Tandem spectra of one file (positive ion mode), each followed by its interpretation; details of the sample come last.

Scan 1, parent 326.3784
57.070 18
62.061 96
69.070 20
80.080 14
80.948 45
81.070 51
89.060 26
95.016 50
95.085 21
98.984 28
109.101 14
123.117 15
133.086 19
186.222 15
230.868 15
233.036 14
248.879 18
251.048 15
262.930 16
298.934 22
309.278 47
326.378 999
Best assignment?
Tentative composition C22H48N+. This scan alone may not settle the call. It comes off at 407 s.

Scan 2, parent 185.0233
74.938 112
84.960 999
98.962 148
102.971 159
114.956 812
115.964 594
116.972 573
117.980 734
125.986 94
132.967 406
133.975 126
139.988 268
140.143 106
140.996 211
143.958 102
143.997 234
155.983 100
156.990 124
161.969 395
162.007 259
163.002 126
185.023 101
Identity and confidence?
Reads as inorganic or metal-containing ion. It comes off at 408 s.

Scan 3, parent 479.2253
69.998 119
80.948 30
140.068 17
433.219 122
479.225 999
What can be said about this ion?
Tentative composition C23H36NaO9+. It comes off at 409 s.

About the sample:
Acquired on: Q Exactive
Preparation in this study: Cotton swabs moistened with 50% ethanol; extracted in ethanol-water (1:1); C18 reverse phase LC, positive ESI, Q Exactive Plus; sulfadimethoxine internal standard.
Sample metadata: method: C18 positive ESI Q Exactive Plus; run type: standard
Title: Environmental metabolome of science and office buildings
Keywords: built environment
Repository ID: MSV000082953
